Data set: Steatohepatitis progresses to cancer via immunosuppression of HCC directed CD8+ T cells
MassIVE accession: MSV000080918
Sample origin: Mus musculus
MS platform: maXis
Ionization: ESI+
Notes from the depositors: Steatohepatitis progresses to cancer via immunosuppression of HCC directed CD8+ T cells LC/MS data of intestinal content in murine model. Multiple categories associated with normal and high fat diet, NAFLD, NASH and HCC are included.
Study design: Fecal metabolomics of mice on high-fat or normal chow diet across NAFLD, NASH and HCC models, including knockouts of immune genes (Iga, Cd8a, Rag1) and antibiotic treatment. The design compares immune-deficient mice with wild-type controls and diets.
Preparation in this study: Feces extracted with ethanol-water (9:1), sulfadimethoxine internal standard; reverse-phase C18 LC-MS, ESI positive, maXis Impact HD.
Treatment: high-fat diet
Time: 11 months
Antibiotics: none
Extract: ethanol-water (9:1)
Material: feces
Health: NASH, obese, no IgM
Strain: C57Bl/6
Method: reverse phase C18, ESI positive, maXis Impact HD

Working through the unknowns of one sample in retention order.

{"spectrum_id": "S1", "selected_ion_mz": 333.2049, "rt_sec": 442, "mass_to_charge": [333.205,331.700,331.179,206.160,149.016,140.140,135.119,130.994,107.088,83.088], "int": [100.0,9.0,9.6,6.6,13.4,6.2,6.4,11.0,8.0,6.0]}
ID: Best ion formula, uncertain: C18H30NaO4+. This scan alone may not settle the call.

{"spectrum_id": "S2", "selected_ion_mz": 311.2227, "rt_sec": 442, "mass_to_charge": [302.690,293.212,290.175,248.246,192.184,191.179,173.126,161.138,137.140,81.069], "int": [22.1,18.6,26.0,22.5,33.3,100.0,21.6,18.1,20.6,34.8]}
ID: Best ion formula, uncertain: C18H31O4+. Some main peaks are unassigned, so the spectrum may be mixed.

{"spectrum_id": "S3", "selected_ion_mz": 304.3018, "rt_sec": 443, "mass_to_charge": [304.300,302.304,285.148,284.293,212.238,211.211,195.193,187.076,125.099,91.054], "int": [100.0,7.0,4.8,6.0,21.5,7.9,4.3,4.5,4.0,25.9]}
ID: [M]+ of C21H38N; a weak lead is Benzododecinium, CCCCCCCCCCCC[N+](C)(C)Cc1ccccc1 or something close to it.

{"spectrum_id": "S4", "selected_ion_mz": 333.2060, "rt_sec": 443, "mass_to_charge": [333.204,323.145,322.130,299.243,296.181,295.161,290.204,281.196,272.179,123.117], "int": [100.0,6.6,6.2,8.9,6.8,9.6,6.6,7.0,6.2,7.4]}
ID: Best ion formula, uncertain: C18H30NaO4+. This scan alone may not settle the call.

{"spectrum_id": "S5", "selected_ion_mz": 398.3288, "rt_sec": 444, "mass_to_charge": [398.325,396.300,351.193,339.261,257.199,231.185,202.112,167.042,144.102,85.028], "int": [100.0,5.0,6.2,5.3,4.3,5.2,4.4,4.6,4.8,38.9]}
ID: Composition C23H44NO4+; not identified further. This scan alone may not settle the call.
Peak formulas, by exact mass: 85.028 C4H5O2+; 144.102 C7H14NO2+; 398.325 precursor

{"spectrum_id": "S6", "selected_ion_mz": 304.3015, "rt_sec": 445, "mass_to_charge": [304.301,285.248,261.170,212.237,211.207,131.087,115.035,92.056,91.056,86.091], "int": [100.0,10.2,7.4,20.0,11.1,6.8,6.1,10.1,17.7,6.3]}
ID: [M]+ of C21H38N; a weak lead is Benzododecinium, CCCCCCCCCCCC[N+](C)(C)Cc1ccccc1 or something close to it.

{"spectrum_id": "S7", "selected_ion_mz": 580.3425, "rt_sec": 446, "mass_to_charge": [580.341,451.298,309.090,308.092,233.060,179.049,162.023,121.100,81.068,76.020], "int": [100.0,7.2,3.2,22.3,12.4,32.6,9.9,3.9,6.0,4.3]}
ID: [M+H]+ of C30H49N3O6S; a weak lead is CC(C)=CCCC(C)=CCCC(C)=CCCC(C)=CCSCC(NC(=O)CCC(N)C(=O)O)C(=O)NCC(=O)O or something close to it. Likely class: Carboxylic acids and derivatives.
Structure candidates for C30H49N3O6S [M+H]+, most likely first: CC(C)=CCCC(C)=CCCC(C)=CCCC(C)=CCSCC(NC(=O)CCC(N)C(=O)O)C(=O)NCC(=O)O, p=0.64; CC(C)=CCCC(C)=CCCC(C)=CCCC(C)=CCNC(CCC(=O)NC(CS)C(=O)NCC(=O)O)C(=O)O, p=0.09; none of these, p=0.27
Peak formulas, by exact mass: 121.100 C9H13+; 162.023 C5H8NO3S+; 580.341 precursor

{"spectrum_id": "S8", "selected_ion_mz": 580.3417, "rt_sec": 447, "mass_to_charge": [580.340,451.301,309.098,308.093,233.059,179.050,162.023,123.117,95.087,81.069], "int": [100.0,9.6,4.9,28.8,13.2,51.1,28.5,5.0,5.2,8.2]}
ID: [M+H]+ of C30H49N3O6S; a weak lead is CC(C)=CCCC(C)=CCCC(C)=CCCC(C)=CCSCC(NC(=O)CCC(N)C(=O)O)C(=O)NCC(=O)O or something close to it. Likely class: Carboxylic acids and derivatives.
Structure candidates for C30H49N3O6S [M+H]+, most likely first: CC(C)=CCCC(C)=CCCC(C)=CCCC(C)=CCSCC(NC(=O)CCC(N)C(=O)O)C(=O)NCC(=O)O, p=0.64; CC(C)=CCCC(C)=CCCC(C)=CCCC(C)=CCNC(CCC(=O)NC(CS)C(=O)NCC(=O)O)C(=O)O, p=0.09; none of these, p=0.27
Peak formulas, by exact mass: 81.069 C6H9+; 95.087 C7H11+; 123.117 C9H15+; 162.023 C5H8NO3S+; 451.301 C25H43N2O3S+; 580.340 precursor

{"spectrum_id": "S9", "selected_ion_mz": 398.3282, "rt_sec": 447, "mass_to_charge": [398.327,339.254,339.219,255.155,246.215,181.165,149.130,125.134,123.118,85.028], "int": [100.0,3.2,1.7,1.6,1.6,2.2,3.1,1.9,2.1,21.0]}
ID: Best ion formula, uncertain: C23H44NO4+.
Peak formulas, by exact mass: 85.028 C4H5O2+; 123.118 C9H15+; 125.134 C9H17+; 339.254 C20H35O4+; 398.327 precursor

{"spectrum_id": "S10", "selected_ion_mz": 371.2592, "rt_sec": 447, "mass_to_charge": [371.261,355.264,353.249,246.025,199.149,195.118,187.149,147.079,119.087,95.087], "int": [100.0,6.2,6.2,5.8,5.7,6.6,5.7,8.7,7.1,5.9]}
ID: Best ion formula, uncertain: C24H35O3+.

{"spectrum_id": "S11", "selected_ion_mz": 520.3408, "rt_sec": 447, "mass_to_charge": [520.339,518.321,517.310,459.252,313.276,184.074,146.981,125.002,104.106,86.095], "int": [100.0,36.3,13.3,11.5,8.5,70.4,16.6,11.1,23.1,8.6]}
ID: Ion C26H51NO7P+, likely [M+H]+ of C26H50NO7P; structure open. Likely class: Glycerophospholipids.
Peak formulas, by exact mass: 104.106 C5H14NO+; 125.002 C2H6O4P+; 184.074 C5H15NO4P+; 313.276 C19H37O3+; 520.339 precursor

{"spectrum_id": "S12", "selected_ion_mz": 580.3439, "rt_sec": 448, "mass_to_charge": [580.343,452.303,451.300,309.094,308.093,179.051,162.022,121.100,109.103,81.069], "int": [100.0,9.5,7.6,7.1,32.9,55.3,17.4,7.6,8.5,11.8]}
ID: [M+H]+ of C30H49N3O6S; a weak lead is CC(C)=CCCC(C)=CCCC(C)=CCCC(C)=CCSCC(NC(=O)CCC(N)C(=O)O)C(=O)NCC(=O)O or something close to it.
Structure candidates for C30H49N3O6S [M+H]+, most likely first: CC(C)=CCCC(C)=CCCC(C)=CCCC(C)=CCSCC(NC(=O)CCC(N)C(=O)O)C(=O)NCC(=O)O, p=0.62; CC(C)=CCCC(C)=CCCC(C)=CCCC(C)=CCNC(CCC(=O)NC(CS)C(=O)NCC(=O)O)C(=O)O, p=0.09; none of these, p=0.29
Peak formulas, by exact mass: 81.069 C6H9+; 109.103 C8H13+; 121.100 C9H13+; 162.022 C5H8NO3S+; 451.300 C25H43N2O3S+; 580.343 precursor

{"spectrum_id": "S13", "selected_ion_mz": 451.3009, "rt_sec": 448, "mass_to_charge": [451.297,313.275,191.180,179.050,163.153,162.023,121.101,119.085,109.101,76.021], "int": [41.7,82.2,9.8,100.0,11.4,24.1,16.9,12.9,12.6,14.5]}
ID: Best ion formula, uncertain: C25H43N2O3S+. This scan alone may not settle the call.
Peak formulas, by exact mass: 76.021 C2H6NS+; 109.101 C8H13+; 119.085 C9H11+; 121.101 C9H13+; 162.023 C5H8NO3S+; 191.180 C14H23+; 313.275 C19H37O3+

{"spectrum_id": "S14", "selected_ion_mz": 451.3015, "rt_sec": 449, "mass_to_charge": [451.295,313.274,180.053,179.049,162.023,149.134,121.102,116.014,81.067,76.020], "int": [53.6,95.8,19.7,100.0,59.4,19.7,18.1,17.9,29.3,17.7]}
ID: Best ion formula, uncertain: C25H43N2O3S+. This scan alone may not settle the call.
Peak formulas, by exact mass: 76.020 C2H6NS+; 121.102 C9H13+; 149.134 C11H17+; 162.023 C5H8NO3S+; 313.274 C19H37O3+; 451.295 precursor

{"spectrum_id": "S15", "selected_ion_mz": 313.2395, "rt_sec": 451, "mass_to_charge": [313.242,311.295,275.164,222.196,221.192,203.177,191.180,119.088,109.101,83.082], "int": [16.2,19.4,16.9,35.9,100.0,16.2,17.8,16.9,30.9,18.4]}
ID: Best ion formula, uncertain: C18H33O4+.

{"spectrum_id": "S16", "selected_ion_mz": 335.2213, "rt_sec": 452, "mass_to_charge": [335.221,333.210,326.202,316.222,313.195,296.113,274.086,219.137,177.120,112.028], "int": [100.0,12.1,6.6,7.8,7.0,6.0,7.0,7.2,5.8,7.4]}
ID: Composition C18H32NaO4+; not identified further. This ion alone may not settle the call.

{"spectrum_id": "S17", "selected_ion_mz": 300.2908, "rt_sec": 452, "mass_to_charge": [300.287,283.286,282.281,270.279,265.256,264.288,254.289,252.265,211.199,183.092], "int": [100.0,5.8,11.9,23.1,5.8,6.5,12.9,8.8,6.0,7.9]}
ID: Ion C18H38NO2+, likely [M+H]+ of C18H37NO2; structure open.

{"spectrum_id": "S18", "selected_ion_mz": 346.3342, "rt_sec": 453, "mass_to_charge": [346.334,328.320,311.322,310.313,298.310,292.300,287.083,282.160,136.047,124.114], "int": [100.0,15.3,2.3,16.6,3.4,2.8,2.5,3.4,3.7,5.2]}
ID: Best ion formula, uncertain: C20H44NO3+.
Peak formulas, by exact mass: 124.114 C8H14N+; 292.300 C20H38N+; 298.310 C19H40NO+; 310.313 C20H40NO+; 328.320 C20H42NO2+; 346.334 precursor

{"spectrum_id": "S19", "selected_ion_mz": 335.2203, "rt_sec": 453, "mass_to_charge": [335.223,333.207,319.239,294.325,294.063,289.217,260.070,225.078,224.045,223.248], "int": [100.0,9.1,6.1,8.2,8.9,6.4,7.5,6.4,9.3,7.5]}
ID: Composition C18H32NaO4+; not identified further. This ion alone may not settle the call.

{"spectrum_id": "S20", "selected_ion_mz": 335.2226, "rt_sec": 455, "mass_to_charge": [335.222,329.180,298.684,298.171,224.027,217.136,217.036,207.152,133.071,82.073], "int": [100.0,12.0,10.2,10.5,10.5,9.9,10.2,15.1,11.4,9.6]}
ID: Best ion formula, uncertain: C18H32NaO4+. This ion alone may not settle the call.

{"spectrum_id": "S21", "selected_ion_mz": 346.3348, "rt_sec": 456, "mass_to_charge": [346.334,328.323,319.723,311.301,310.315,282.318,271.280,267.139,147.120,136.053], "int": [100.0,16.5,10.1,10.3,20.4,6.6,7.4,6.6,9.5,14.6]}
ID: Best ion formula, uncertain: C20H44NO3+. This scan alone may not settle the call.

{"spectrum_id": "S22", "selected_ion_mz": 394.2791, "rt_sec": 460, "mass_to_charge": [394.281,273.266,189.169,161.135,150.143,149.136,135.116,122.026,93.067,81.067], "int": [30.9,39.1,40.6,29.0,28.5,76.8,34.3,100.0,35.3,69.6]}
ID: Best ion formula, uncertain: C23H40NO2S+. Some main peaks are unassigned, so the spectrum may be mixed.

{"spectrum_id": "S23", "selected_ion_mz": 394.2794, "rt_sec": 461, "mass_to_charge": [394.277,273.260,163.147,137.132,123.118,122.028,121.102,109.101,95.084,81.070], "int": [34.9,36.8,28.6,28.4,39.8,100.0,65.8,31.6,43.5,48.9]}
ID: [M+H]+ of C23H39NO2S; best candidate, uncertain: S-geranylgeranyl-cysteine, CC(C)=CCCC(C)=CCCC(C)=CCCC(C)=CCSCC(N)C(=O)O. Likely class: Prenol lipids.
Structure candidates for C23H39NO2S [M+H]+, most likely first: S-geranylgeranyl-cysteine, CC(C)=CCCC(C)=CCCC(C)=CCCC(C)=CCSCC(N)C(=O)O, p=0.55; CC(C)=CCCC(C)=CCC(C=C(C)CCC=C(C)C)SCC(N)C(=O)O, p=0.06; CC(C)=CCCC(C)=CCCC(C)=CCCC(C)=CCNC(CS)C(=O)O, p=0.05; CC(C)=CCCC(C)=CCCC(C)=CCCC(C)=CCOC(=O)C(N)CS, p=0.03; none of these, p=0.31
Peak formulas, by exact mass: 81.070 C6H9+; 95.084 C7H11+; 109.101 C8H13+; 121.102 C9H13+; 122.028 C3H8NO2S+; 123.118 C9H15+; 137.132 C10H17+; 163.147 C12H19+; 394.277 precursor

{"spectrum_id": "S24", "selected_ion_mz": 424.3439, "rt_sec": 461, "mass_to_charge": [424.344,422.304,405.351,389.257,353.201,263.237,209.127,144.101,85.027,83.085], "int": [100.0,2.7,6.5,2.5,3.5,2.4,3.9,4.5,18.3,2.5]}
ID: Best ion formula, uncertain: C25H46NO4+.

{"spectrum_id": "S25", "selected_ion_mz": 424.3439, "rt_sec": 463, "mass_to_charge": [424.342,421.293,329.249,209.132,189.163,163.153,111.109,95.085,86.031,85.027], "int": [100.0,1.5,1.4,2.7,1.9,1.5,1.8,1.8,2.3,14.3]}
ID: Best ion formula, uncertain: C25H46NO4+.

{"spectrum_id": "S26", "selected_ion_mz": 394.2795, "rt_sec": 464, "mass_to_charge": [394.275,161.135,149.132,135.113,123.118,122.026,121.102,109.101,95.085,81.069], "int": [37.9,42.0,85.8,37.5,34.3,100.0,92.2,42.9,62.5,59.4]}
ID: Best ion formula, uncertain: C23H40NO2S+.
Structure candidates for C23H39NO2S [M+H]+, most likely first: S-geranylgeranyl-cysteine, CC(C)=CCCC(C)=CCCC(C)=CCCC(C)=CCSCC(N)C(=O)O, p=0.43; CC(C)=CCCC(C)=CCCC(C)=CCCC(C)=CCOC(=O)C(N)CS, p=0.04; none of these, p=0.53
Peak formulas, by exact mass: 81.069 C6H9+; 95.085 C7H11+; 109.101 C8H13+; 121.102 C9H13+; 122.026 C6H4NO2+; 123.118 C9H15+; 149.132 C11H17+; 161.135 C12H17+; 394.275 precursor

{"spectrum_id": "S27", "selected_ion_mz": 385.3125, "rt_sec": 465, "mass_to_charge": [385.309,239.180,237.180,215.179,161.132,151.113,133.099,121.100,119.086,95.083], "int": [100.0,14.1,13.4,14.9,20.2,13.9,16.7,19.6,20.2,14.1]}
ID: Best ion formula, uncertain: C26H41O2+. This scan alone may not settle the call.

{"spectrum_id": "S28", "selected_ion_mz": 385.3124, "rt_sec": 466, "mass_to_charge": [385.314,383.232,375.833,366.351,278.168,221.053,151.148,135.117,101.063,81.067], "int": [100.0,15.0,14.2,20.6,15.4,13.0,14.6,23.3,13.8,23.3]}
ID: Composition C26H41O2+; not identified further. This scan alone may not settle the call. Some main peaks are unassigned, so the spectrum may be mixed.

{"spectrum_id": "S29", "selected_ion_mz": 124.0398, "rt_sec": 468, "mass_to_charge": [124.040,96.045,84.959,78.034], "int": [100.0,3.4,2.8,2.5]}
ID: [M+H]+ of C6H5NO2; best candidate, uncertain: Picolinic acid, O=C(O)c1ccccn1.
Structure candidates for C6H5NO2 [M+H]+, most likely first: Picolinic acid, O=C(O)c1ccccn1, p=0.53; none of these, p=0.47
Peak formulas, by exact mass: 78.034 C5H4N+; 96.045 C5H6NO+; 124.040 precursor

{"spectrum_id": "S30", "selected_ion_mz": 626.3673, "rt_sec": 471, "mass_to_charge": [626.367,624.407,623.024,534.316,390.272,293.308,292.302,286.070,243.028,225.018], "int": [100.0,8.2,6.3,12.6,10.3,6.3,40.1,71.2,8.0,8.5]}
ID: Ranked ion formulas (unconfirmed): C36H53NO6P+, score 0.09. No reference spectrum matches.

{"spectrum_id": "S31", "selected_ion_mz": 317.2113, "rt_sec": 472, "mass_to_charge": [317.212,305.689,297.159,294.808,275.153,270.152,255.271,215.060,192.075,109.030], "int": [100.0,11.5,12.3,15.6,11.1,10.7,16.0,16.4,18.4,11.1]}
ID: Best ion formula, uncertain: C20H29O3+. This scan alone may not settle the call.

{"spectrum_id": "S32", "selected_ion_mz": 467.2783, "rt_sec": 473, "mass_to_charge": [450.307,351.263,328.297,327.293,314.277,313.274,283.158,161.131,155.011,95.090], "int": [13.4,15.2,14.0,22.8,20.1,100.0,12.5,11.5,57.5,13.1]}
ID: Composition C22H44O8P+; not identified further. This scan alone may not settle the call.
Peak formulas, by exact mass: 155.011 C3H8O5P+; 313.274 C19H37O3+; 327.293 C20H39O3+

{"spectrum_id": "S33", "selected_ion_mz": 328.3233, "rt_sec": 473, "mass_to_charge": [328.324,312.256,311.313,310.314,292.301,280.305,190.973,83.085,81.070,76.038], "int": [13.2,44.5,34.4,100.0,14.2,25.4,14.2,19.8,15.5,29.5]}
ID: Best ion formula, uncertain: C20H42NO2+.
Peak formulas, by exact mass: 76.038 C2H6NO2+; 81.070 C6H9+; 83.085 C6H11+; 292.301 C20H38N+; 310.314 C20H40NO+; 328.324 precursor

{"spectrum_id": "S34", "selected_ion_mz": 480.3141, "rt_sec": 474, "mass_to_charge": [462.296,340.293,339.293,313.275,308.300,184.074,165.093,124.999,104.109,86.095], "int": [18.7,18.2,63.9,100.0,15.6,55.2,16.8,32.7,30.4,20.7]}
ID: Composition C23H47NO7P+; not identified further. Likely class: Glycerophospholipids. This scan alone may not settle the call.
Peak formulas, by exact mass: 104.109 C5H14NO+; 124.999 C2H6O4P+; 165.093 C10H13O2+; 184.074 C5H15NO4P+; 313.275 C19H37O3+; 339.293 C21H39O3+; 462.296 C23H45NO6P+
